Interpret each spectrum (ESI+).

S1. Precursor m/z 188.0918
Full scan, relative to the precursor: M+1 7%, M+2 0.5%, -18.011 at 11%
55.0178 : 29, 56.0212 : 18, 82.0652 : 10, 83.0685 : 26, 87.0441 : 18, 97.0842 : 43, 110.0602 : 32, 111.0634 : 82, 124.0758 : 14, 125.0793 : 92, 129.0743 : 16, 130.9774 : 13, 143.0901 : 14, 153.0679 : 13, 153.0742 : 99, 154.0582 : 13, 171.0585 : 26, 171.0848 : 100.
Best ion formula, uncertain: C8H14NO4+. Much of the strong signal is not assigned to this ion. RT 6.5 min. Collision energy 35.

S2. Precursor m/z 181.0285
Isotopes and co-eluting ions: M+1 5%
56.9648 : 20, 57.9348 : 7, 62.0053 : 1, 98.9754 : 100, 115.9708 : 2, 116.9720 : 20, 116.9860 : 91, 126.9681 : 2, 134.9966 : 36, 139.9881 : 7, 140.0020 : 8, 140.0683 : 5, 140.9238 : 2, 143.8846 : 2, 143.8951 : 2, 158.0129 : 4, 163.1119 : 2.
Reads as inorganic or metal-containing ion. Estimated probability 0.80. RT 6.5 min. Collision energy 35.

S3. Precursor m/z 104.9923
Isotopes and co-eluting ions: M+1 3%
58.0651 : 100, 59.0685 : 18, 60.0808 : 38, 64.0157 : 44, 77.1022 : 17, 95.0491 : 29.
No annotation. RT 6.5 min. Collision energy 35.

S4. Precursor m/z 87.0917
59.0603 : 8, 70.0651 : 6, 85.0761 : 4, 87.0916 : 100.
[M+H]+ of C4H10N2, probably Piperazine, C1CNCCN1. Estimated probability 0.80. The spectrum may be mixed. RT 6.5 min. Collision energy 35.
Peak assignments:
m/z 59.0603 C2H7N2+ (loss of C2H4)
m/z 70.0651 C4H8N+ (loss of NH3)
m/z 87.0916 precursor
Candidates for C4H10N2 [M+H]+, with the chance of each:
0.80 Piperazine, C1CNCCN1
0.20 other

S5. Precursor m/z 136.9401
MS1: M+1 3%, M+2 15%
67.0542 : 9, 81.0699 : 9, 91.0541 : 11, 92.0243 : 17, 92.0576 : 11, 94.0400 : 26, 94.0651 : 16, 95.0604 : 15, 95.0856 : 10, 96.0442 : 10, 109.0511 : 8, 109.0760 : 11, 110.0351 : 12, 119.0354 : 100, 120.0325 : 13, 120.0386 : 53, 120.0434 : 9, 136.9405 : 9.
No confident match or formula. RT 6.5 min. Collision energy 35.

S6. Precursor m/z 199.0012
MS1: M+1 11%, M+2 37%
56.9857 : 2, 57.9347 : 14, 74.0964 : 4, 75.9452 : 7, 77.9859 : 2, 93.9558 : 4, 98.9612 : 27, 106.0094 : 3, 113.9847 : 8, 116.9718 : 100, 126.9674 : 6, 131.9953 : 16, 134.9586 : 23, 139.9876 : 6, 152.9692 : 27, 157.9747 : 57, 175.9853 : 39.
Reads as inorganic or metal-containing ion. Estimated probability 0.80. RT 6.5 min. Collision energy 35.

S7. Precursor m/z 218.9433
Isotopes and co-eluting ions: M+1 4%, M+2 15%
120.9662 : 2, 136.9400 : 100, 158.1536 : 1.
Likely salt cluster ion: C2H6O6PNaK+. A better scan would help confirm this. Estimated probability 0.95. RT 6.5 min. Collision energy 35.

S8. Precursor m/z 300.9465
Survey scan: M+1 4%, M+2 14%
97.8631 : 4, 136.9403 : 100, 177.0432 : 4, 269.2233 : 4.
Reads as inorganic or metal-containing ion. Estimated probability 0.65. RT 6.5 min. Collision energy 35.

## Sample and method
Source: Homo sapiens
Mass spectrometer: Thermo Orbitrap Fusion Lumos Tribrid
Study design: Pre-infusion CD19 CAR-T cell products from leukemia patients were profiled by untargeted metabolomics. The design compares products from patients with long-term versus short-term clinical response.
Method: HILIC positive mode
Clinical group: leukemia
Material: pre-infusion CD19 CAR-T cells
Sample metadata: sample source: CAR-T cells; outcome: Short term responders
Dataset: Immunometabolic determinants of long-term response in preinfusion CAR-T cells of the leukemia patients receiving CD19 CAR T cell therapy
